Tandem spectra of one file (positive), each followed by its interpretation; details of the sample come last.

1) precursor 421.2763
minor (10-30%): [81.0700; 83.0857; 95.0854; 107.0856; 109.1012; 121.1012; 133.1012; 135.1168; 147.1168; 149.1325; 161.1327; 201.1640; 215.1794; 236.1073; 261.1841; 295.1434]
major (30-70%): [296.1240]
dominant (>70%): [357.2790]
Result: Small ions: 161.1327 C12H17+, 149.1325 C11H17+, 147.1168 C11H15+, 135.1168 C10H15+, 133.1012 C10H13+, 121.1012 C9H13+, 109.1012 C8H13+, 107.0856 C8H11+, 95.0854 C7H11+, 83.0857 C6H11+, 81.0700 C6H9+. RT = 3.5 min

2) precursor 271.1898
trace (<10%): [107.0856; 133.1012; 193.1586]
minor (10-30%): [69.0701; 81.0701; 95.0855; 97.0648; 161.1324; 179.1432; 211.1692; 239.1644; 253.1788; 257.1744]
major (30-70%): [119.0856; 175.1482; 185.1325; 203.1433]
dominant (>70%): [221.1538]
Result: Tentatively the lipid FA 14:2;O2 methyl ester (C15H26O4, [M+H]+). (p = 0.52). RT = 4.0 min.
Peak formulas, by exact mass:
- 69.0701 = C5H9+
- 81.0701 = C6H9+
- 95.0855 = C7H11+
- 97.0648 = C6H9O+
- 107.0856 = C8H11+
- 119.0856 = C9H11+
- 133.1012 = C10H13+
- 161.1324 = C12H17+
- 175.1482 = C13H19+
- 179.1432 = C12H19O+
- 185.1325 = C14H17+
- 193.1586 = C13H21O+
- 203.1433 = C14H19O+
- 211.1692 = C13H23O2+
- 221.1538 = C14H21O2+
- 239.1644 = C14H23O3+
- 253.1788 = C15H25O3+
- 257.1744 = C14H25O4+

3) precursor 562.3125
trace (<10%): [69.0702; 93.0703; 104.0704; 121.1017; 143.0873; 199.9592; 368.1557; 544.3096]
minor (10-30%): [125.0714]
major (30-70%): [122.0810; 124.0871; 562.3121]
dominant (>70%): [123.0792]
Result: Small ions: 125.0714 C6H9N2O+, 124.0871 C6H10N3+, 122.0810 C4H12NO3+, 121.1017 C9H13+, 104.0704 C4H10NO2+, 93.0703 C7H9+. RT = 3.8 min

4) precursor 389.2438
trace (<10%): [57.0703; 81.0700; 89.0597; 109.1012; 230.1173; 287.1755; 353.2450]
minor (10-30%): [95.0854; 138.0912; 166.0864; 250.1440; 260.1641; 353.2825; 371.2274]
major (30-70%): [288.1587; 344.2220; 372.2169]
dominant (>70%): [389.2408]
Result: Precursor loses NH3 to 372.2169, CH3NO to 344.2220. Small ions: 138.0912 C8H12NO+, 109.1012 C8H13+, 95.0854 C7H11+, 89.0597 C4H9O2+, 81.0700 C6H9+, 57.0703 C4H9+. Commonly read as 89.0597 (polyethylene glycol unit), though other structures fit. RT = 3.5 min

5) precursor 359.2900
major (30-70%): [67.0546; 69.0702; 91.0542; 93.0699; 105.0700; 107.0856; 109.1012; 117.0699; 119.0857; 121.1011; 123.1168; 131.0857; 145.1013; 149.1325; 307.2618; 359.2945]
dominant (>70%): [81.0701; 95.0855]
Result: Small ions: 149.1325 C11H17+, 145.1013 C11H13+, 131.0857 C10H11+, 123.1168 C9H15+, 121.1011 C9H13+, 119.0857 C9H11+, 117.0699 C9H9+, 109.1012 C8H13+, 107.0856 C8H11+, 105.0700 C8H9+, 95.0855 C7H11+, 93.0699 C7H9+, 91.0542 C7H7+, 81.0701 C6H9+, 69.0702 C5H9+, 67.0546 C5H7+. Commonly read as 91.0542 (benzyl or tropylium), though other structures fit. Candidate ion formulas, none certain: C19H39N2O4+ 0.38. RT = 3.9 min

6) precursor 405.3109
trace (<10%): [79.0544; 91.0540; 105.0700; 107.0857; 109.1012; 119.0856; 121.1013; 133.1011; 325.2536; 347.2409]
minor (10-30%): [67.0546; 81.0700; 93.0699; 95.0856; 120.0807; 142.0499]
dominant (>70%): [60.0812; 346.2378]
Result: Tentative composition C24H41N2O3+. (p = 0.70). RT = 3.7 min.
Peak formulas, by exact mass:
- 60.0812 = C3H10N+
- 67.0546 = C5H7+
- 79.0544 = C6H7+
- 81.0700 = C6H9+
- 91.0540 = C7H7+
- 93.0699 = C7H9+
- 95.0856 = C7H11+
- 105.0700 = C8H9+
- 107.0857 = C8H11+
- 109.1012 = C8H13+
- 119.0856 = C9H11+
- 120.0807 = C8H10N+
- 121.1013 = C9H13+
- 133.1011 = C10H13+
- 142.0499 = C6H8NO3+
- 325.2536 = C23H33O+
- 346.2378 = C21H32NO3+

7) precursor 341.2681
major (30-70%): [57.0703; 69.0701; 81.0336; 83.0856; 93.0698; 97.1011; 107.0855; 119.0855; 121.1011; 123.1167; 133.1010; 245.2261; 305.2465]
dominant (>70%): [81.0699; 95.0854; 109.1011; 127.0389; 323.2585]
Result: C20H37O4+; most likely C20H36O4 as [M+H]+. No structure assigned. (p = 0.84). RT = 3.3 min.
Peak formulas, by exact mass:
- 57.0703 = C4H9+
- 69.0701 = C5H9+
- 81.0336 = C5H5O+
- 81.0699 = C6H9+
- 83.0856 = C6H11+
- 93.0698 = C7H9+
- 95.0854 = C7H11+
- 97.1011 = C7H13+
- 107.0855 = C8H11+
- 109.1011 = C8H13+
- 119.0855 = C9H11+
- 121.1011 = C9H13+
- 123.1167 = C9H15+
- 127.0389 = C6H7O3+
- 133.1010 = C10H13+
- 245.2261 = C18H29+
- 305.2465 = C20H33O2+
- 323.2585 = C20H35O3+

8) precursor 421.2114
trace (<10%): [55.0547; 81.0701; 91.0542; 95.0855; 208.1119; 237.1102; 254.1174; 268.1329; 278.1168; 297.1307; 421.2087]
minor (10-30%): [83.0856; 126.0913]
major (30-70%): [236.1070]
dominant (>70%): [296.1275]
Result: Candidate ion formulas, none certain: C25H29N2O4+ 0.58. If right, neutral C25H28N2O4, [M+H]+. If C25H29N2O4+: fragment formulas: 296.1275 C18H18NO3+, 268.1329 C17H18NO2+, 236.1070 C16H14NO+, 208.1119 C15H14N+, 126.0913 C7H12NO+, 83.0856 C6H11+, 55.0547 C4H7+. RT = 3.8 min

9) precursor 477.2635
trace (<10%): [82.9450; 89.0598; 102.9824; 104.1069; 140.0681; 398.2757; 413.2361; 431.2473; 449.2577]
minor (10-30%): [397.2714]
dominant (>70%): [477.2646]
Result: C25H42NaO5S+; most likely C25H42O5S as [M+Na]+. No structure assigned. Class: Steroids and steroid derivatives. This ion alone may not settle the call. (p = 0.85). RT = 4.0 min.
Peak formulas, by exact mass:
- 102.9824 = CH4NaO2S+
- 397.2714 = C24H38NaO3+
- 413.2361 = C22H37O5S+
- 477.2646 = C25H42NaO5S+ precursor

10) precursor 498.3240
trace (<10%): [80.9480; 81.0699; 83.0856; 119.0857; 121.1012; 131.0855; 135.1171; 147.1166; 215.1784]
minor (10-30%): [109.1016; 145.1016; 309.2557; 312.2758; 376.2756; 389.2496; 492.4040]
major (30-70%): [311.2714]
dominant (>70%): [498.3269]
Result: Small ions: 147.1166 C11H15+, 145.1016 C11H13+, 135.1171 C10H15+, 131.0855 C10H11+, 121.1012 C9H13+, 119.0857 C9H11+, 109.1016 C8H13+, 83.0856 C6H11+, 81.0699 C6H9+. RT = 4.1 min

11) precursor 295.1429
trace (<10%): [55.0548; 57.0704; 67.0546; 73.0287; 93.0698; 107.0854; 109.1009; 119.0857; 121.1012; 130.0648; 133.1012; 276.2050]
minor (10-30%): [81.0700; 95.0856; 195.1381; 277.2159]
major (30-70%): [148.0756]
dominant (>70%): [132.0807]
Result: The ion at 148.0756 would be the monomer if this is a proton-bound dimer. Small ions: 133.1012 C10H13+, 132.0807 C9H10N+, 130.0648 C9H8N+, 121.1012 C9H13+, 119.0857 C9H11+, 109.1009 C8H13+, 107.0854 C8H11+, 95.0856 C7H11+, 93.0698 C7H9+, 81.0700 C6H9+, 73.0287 C3H5O2+, 67.0546 C5H7+, 57.0704 C4H9+, 55.0548 C4H7+. Candidate ion formulas, none certain: C18H19N2O2+ 0.26. RT = 3.4 min

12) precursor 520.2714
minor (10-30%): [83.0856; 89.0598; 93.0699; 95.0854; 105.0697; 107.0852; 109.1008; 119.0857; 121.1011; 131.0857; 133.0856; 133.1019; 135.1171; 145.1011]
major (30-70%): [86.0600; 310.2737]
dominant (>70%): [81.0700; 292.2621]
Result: Small ions: 145.1011 C11H13+, 135.1171 C10H15+, 133.1019 C10H13+, 131.0857 C10H11+, 121.1011 C9H13+, 119.0857 C9H11+, 109.1008 C8H13+, 107.0852 C8H11+, 105.0697 C8H9+, 95.0854 C7H11+, 93.0699 C7H9+, 89.0598 C4H9O2+, 86.0600 C4H8NO+, 83.0856 C6H11+, 81.0700 C6H9+. Commonly read as 89.0598 (polyethylene glycol unit), though other structures fit. Candidate ion formulas, none certain: C28H42NO6S+ 0.28. RT = 3.6 min

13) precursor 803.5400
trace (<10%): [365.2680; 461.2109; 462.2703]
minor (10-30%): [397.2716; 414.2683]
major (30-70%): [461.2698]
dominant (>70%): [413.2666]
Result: Likely 12-Ketolithocholic acid, CC(CCC(=O)O)C1CCC2C3CCC4CC(O)CCC4(C)C3CC(=O)C12C or a close isomer (C24H38O4, [2M+Na]+). This ion alone may not settle the call. (p = 0.74). RT = 3.8 min.
Peak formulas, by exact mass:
- 397.2716 = C24H38NaO3+
- 461.2698 = C30H37O4+

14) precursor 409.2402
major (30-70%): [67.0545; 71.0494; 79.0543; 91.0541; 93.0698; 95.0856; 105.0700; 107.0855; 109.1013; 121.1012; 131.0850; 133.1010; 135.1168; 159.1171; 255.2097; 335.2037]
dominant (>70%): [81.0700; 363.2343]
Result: C23H37O4S+; most likely C23H36O4S as [M+H]+. No structure assigned. (p = 0.85). RT = 3.6 min.
Peak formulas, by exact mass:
- 67.0545 = C5H7+
- 71.0494 = C4H7O+
- 79.0543 = C6H7+
- 81.0700 = C6H9+
- 91.0541 = C7H7+
- 93.0698 = C7H9+
- 95.0856 = C7H11+
- 105.0700 = C8H9+
- 107.0855 = C8H11+
- 109.1013 = C8H13+
- 121.1012 = C9H13+
- 131.0850 = C10H11+
- 133.1010 = C10H13+
- 135.1168 = C10H15+
- 159.1171 = C12H15+
- 255.2097 = C19H27+
- 335.2037 = C20H31O2S+
- 363.2343 = C22H35O2S+

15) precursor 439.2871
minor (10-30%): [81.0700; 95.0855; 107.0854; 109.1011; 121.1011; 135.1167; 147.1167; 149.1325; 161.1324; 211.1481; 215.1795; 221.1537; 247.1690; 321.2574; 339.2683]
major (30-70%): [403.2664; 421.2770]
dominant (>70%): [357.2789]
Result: Tentative composition C25H43O4S+. (p = 0.69). RT = 3.8 min.
Peak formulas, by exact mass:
- 81.0700 = C6H9+
- 95.0855 = C7H11+
- 107.0854 = C8H11+
- 109.1011 = C8H13+
- 121.1011 = C9H13+
- 135.1167 = C10H15+
- 147.1167 = C11H15+
- 149.1325 = C11H17+
- 161.1324 = C12H17+
- 211.1481 = C16H19+
- 215.1795 = C16H23+
- 221.1537 = C14H21O2+
- 247.1690 = C16H23O2+
- 321.2574 = C24H33+
- 339.2683 = C24H35O+
- 357.2789 = C24H37O2+
- 403.2664 = C25H39O2S+
- 421.2770 = C25H41O3S+

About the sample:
Source given for the study: environmental samples
Mass spectrometer: Q Exactive
Preparation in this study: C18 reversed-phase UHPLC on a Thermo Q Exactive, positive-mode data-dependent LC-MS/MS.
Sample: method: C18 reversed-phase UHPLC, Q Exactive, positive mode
Title: EMP 500 Metabolomics
Tags: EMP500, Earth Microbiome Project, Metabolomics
